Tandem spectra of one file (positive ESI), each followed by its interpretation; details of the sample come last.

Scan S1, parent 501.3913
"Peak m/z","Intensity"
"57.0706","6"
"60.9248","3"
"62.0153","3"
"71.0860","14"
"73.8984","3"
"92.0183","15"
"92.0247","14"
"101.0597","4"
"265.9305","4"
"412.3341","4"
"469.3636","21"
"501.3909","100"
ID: Low-mass fragments fit 101.0597 C5H9O2+, 92.0247 C4H2N3+, 71.0860 C5H11+. No confident formula. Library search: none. Elutes at 12.2 min.

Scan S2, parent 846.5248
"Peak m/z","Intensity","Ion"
"69.0705","5","C5H9+"
"81.0705","8","C6H9+"
"86.0970","31","C5H12N+"
"92.0215","30",""
"93.0703","6","C7H9+"
"95.0857","8","C7H11+"
"102.0553","5","C4H8NO2+"
"120.9660","48",""
"124.0370","10","C4H7NNaO2+"
"146.9815","58","C2H5NaO4P+"
"184.0730","7",""
"222.0135","100","C4H10NNaO6P+"
"306.3489","4",""
"395.3328","4","C28H43O+"
"420.3612","4",""
"573.4883","8",""
"595.4691","33","C37H64NaO4+"
"684.2594","7",""
"719.4456","6","C44H64O6P+"
"778.5336","60",""
"779.5341","8",""
"846.5149","29",""
ID: Likely the lipid PS 39:5 (C45H78NO10P, [M+Na]+). Another ion of the same compound would help confirm this. Elutes at 12.2 min.

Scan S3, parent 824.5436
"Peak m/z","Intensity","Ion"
"67.0549","31","C5H7+"
"69.0706","24","C5H9+"
"79.0548","19","C6H7+"
"81.0705","29","C6H9+"
"83.0860","15","C6H11+"
"86.0970","13","C5H12N+"
"91.0546","34","C7H7+"
"92.0211","12",""
"93.0703","23","C7H9+"
"95.0859","25","C7H11+"
"102.0553","97","C4H8NO2+"
"105.0699","19","C8H9+"
"107.0857","11","C8H11+"
"109.1014","13","C8H13+"
"119.0855","16","C9H11+"
"121.1011","19","C9H13+"
"133.1013","12","C10H13+"
"135.1170","13","C10H15+"
"184.0729","60","C5H15NO4P+"
"339.2891","30","C21H39O3+"
"625.5181","100",""
"626.5209","19",""
ID: Composition C45H79NO10P+; not identified further. Class: Glycerophospholipids. Elutes at 12.2 min.

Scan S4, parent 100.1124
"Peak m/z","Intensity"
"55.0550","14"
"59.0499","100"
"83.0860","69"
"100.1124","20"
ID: Composition C6H14N+; not identified further. Elutes at 12.2 min.

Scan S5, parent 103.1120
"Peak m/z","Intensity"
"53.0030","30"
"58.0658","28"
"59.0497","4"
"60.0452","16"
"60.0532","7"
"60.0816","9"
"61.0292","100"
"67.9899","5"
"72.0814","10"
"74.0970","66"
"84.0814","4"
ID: Low-mass fragments fit 74.0970 C4H12N+, 72.0814 C4H10N+. No confident formula. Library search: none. Elutes at 12.2 min.

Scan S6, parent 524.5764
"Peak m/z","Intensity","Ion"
"55.0549","1","C4H7+"
"57.0706","4","C4H9+"
"58.0658","6","C3H8N+"
"69.0706","8","C5H9+"
"71.0862","2","C5H11+"
"73.0289","1",""
"75.9308","1",""
"83.0859","5","C6H11+"
"85.1018","2","C6H13+"
"89.0602","2",""
"97.1015","2","C7H13+"
"184.0735","2",""
"256.2997","4","C17H38N+"
"268.2993","1",""
"284.3307","1",""
"405.3721","11",""
"406.3809","1",""
"483.3427","2",""
"496.1945","1",""
"506.5670","20","C35H72N+"
"507.5673","2",""
"524.5758","100","precursor"
ID: Ion C35H74NO+, likely [M+H]+ of C35H73NO; structure open. Elutes at 12.2 min.
Possible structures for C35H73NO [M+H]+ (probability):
  18-(heptadecylamino)octadecan-7-ol, CCCCCCCCCCCCCCCCCNCCCCCCCCCCCC(O)CCCCCC (0.08)
  CCCCCCCCCCCCCCCCCNCC(O)CCCCCCCCCCCCCCCC (in silico) (0.07)
  not listed (0.85)

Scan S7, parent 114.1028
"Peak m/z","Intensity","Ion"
"55.0186","12",""
"55.0549","4","C4H7+"
"58.0658","9","C3H8N+"
"70.0657","5","C4H8N+"
"71.0610","100","C3H7N2+"
"72.0450","10",""
"72.0814","16","C4H10N+"
"88.9371","17",""
"96.0812","27",""
"114.1027","58","precursor"
ID: Ion C5H12N3+, likely [M+H]+ of C5H11N3; structure open. Elutes at 12.2 min.

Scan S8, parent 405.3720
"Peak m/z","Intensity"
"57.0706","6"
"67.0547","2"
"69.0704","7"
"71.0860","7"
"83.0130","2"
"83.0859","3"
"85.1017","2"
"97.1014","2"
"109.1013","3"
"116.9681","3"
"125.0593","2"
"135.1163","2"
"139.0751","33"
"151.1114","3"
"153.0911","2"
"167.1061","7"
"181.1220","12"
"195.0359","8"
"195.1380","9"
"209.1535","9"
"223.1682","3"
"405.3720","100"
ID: Low-mass fragments fit 109.1013 C8H13+, 97.1014 C7H13+, 85.1017 C6H13+, 83.0859 C6H11+, 83.0130 C4H3O2+, 71.0860 C5H11+, 69.0704 C5H9+, 67.0547 C5H7+. No confident formula. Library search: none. Elutes at 12.2 min.

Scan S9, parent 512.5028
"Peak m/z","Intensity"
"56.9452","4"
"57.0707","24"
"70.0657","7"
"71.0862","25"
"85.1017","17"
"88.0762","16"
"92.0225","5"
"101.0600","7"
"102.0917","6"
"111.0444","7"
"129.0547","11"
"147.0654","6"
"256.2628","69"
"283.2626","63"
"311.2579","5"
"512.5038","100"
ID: Composition C32H66NO3+; not identified further. Elutes at 12.2 min.

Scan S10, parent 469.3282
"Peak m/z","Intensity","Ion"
"56.9599","3",""
"57.0706","6","C4H9+"
"64.9282","3",""
"69.0704","3","C5H9+"
"71.0860","14","C5H11+"
"81.0701","4","C6H9+"
"85.1019","5","C6H13+"
"92.0199","16",""
"92.0252","4","C6H4O+•"
"95.0857","4","C7H11+"
"101.0597","5","C5H9O2+"
"106.1412","3",""
"129.0546","3","C6H9O3+"
"186.8360","4",""
"213.7864","4",""
"219.7655","3",""
"304.2490","3",""
"319.3696","4",""
"383.8670","3",""
"469.3275","100","precursor"
ID: Ion formula probably C28H46NaO4+. A better scan would help confirm this. Elutes at 12.2 min.
Possible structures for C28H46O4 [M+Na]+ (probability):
  bis(2-propylheptyl) benzene-1,2-dicarboxylate, CCCCCC(CCC)COC(=O)c1ccccc1C(=O)OCC(CCC)CCCCC (0.22)
  bis(2-ethyloctyl) benzene-1,2-dicarboxylate, CCCCCCC(CC)COC(=O)c1ccccc1C(=O)OCC(CC)CCCCCC (0.10)
  CCCCCC(CCC)COC(=O)c1ccccc1C(=O)OCC(CCC)CC(C)CC (0.04)
  CCCCC(CCC)CCOC(=O)c1ccccc1C(=O)OCC(CCC)CC(C)CC (0.03)
  not listed (0.61)

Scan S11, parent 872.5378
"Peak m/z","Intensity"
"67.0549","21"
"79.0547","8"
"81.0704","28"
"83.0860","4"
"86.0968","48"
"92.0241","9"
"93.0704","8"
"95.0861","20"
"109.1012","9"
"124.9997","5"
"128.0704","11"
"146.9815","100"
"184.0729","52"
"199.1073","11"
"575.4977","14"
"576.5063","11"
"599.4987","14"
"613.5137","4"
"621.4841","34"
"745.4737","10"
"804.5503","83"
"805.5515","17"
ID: Low-mass fragments fit 128.0704 C6H10NO2+, 109.1012 C8H13+, 95.0861 C7H11+, 93.0704 C7H9+, 92.0241 C4H2N3+, 86.0968 C5H12N+, 81.0704 C6H9+, 79.0547 C6H7+, 67.0549 C5H7+. No confident formula. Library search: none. Elutes at 12.2 min.

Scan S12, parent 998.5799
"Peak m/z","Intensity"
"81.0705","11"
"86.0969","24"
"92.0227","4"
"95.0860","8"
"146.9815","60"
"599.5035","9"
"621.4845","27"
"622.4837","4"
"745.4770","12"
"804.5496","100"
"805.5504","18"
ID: Low-mass fragments fit 95.0860 C7H11+, 86.0969 C5H12N+, 81.0705 C6H9+. No confident formula. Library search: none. Elutes at 12.2 min.

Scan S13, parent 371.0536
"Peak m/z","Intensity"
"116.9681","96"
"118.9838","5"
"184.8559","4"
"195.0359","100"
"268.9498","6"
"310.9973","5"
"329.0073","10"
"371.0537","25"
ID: Reads as metal adduct ion. Elutes at 12.3 min.

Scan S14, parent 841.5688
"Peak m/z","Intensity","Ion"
"67.0549","6","C5H7+"
"69.0706","6","C5H9+"
"79.0547","5","C6H7+"
"81.0704","6","C6H9+"
"83.0861","4","C6H11+"
"86.0969","15","C5H12N+"
"91.0548","6","C7H7+"
"93.0704","4","C7H9+"
"95.0859","8","C7H11+"
"102.0553","17","C4H8NO2+"
"121.1013","4","C9H13+"
"124.9998","9","C2H6O4P+"
"184.0731","100","C5H15NO4P+"
"185.0767","4",""
"339.2892","9","C21H39O3+"
"625.5182","32",""
"626.5203","5",""
"782.5686","10",""
"783.5675","8","C43H80N2O8P+"
ID: Ion formula probably C45H82N2O10P+. Another ion of the same compound would help confirm this. Elutes at 12.3 min.

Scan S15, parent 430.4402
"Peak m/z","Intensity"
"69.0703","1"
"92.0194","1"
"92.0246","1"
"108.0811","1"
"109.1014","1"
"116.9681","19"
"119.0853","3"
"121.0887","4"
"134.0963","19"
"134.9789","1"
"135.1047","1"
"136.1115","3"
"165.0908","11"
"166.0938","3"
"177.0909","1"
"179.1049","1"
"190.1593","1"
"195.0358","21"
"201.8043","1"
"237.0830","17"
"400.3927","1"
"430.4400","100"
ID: Low-mass fragments fit 134.0963 C9H12N+, 119.0853 C9H11+, 108.0811 C7H10N+, 92.0246 C4H2N3+, 69.0703 C5H9+. No confident formula. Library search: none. Elutes at 12.3 min.

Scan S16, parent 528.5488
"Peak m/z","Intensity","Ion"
"57.0706","14","C4H9+"
"65.0382","1","C5H5+"
"71.0861","13","C5H11+"
"85.1016","9","C6H13+"
"92.0196","6",""
"99.1169","1","C7H15+"
"101.0600","3",""
"105.0700","10","C8H9+"
"111.0445","3",""
"124.8329","1",""
"129.0546","7",""
"163.9769","1",""
"276.2693","2","C19H34N+"
"311.2575","7",""
"511.4727","3",""
"528.5499","100","precursor"
ID: Ion C37H70N+, likely [M+H]+ of C37H69N; structure open. Elutes at 12.3 min.
Possible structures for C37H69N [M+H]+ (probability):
  CCCCCCCCCCCCCCCCCCNCCCCCCCCCCCCCc1ccccc1 (in silico) (0.06)
  CCCCCCCCCCCCCCCCCCN(C)CCCCCCCCCCCCc1ccccc1 (in silico) (0.04)
  not listed (0.90)

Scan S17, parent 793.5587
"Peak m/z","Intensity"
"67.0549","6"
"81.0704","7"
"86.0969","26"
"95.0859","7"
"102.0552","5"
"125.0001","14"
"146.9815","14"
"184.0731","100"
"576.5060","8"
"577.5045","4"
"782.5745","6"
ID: Low-mass fragments fit 95.0859 C7H11+, 86.0969 C5H12N+, 81.0704 C6H9+, 67.0549 C5H7+. No confident formula. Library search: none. Elutes at 12.4 min.

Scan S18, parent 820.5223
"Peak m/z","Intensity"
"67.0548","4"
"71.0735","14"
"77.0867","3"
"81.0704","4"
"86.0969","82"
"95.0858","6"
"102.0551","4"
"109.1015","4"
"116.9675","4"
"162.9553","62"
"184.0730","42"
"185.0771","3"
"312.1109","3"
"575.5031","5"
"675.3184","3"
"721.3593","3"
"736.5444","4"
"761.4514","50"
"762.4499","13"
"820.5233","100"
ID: Losses from the precursor: C3H9N to 761.4514. Low-mass fragments fit 95.0858 C7H11+, 86.0969 C5H12N+. No confident formula. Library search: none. Elutes at 12.4 min.

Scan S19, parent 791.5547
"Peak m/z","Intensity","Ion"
"57.0706","12","C4H9+"
"67.0549","21","C5H7+"
"69.0705","10","C5H9+"
"71.0861","14","C5H11+"
"79.0549","5","C6H7+"
"81.0704","30","C6H9+"
"83.0861","9","C6H11+"
"85.1017","9","C6H13+"
"86.0969","19","C5H12N+"
"92.0211","6",""
"93.0704","8","C7H9+"
"95.0859","30","C7H11+"
"97.1015","6","C7H13+"
"102.0552","32","C4H8NO2+"
"109.1013","14","C8H13+"
"123.1170","9","C9H15+"
"146.9815","28",""
"184.0730","18","C5H15NO4P+"
"575.5028","100","C32H67N2O6+"
"576.5063","21",""
"607.4662","5",""
"731.4590","4",""
ID: Ion formula probably C41H80N2O10P+. Another ion of the same compound would help confirm this. Elutes at 12.4 min.

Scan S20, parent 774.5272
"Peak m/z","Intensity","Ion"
"57.0706","18","C4H9+"
"63.9454","5",""
"67.0549","25","C5H7+"
"69.0706","9","C5H9+"
"71.0862","18","C5H11+"
"79.0547","5","C6H7+"
"81.0705","30","C6H9+"
"83.0861","11","C6H11+"
"85.1017","10","C6H13+"
"86.0970","9","C5H12N+"
"92.0238","5",""
"93.0702","6","C7H9+"
"95.0859","32","C7H11+"
"97.1016","4","C7H13+"
"102.0553","51","C4H8NO2+"
"109.1014","14","C8H13+"
"121.1012","4","C9H13+"
"123.1168","7","C9H15+"
"124.9996","5","C2H6O4P+"
"184.0732","44","C5H15NO4P+"
"575.5026","100",""
"576.5070","17",""
ID: Composition C41H77NO10P+; not identified further. Class: Glycerophospholipids. Elutes at 12.4 min.

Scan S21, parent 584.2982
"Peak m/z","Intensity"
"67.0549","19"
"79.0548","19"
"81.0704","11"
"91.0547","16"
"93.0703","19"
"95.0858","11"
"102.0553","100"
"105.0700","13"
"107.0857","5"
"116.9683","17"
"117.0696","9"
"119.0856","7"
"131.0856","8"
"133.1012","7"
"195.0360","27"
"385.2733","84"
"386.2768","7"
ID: Low-mass fragments fit 133.1012 C10H13+, 131.0856 C10H11+, 119.0856 C9H11+, 117.0696 C9H9+, 105.0700 C8H9+, 102.0553 C4H8NO2+, 95.0858 C7H11+, 93.0703 C7H9+, 91.0547 C7H7+, 81.0704 C6H9+, 79.0548 C6H7+, 67.0549 C5H7+. No confident formula. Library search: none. Elutes at 12.4 min.

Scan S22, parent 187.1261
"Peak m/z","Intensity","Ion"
"83.0860","27","C6H11+"
"84.9600","12",""
"88.0220","100","C3H6NS+"
"92.0198","6",""
"93.0576","21","C6H7N+•"
"106.0654","71",""
"107.0688","10",""
"130.1590","12",""
"168.0471","17",""
"187.1261","45","precursor"
ID: [M+H]+ of C9H18N2S; a weak lead is 3-cyclohexyl-1,1-dimethylthiourea, CN(C)C(=S)NC1CCCCC1 or something close to it. Elutes at 12.5 min.
Possible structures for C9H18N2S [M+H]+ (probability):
  3-cyclohexyl-1,1-dimethylthiourea, CN(C)C(=S)NC1CCCCC1 (0.36)
  not listed (0.64)

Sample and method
Organism: Homo sapiens
Mass spectrometer: Q-Exactive MS
Study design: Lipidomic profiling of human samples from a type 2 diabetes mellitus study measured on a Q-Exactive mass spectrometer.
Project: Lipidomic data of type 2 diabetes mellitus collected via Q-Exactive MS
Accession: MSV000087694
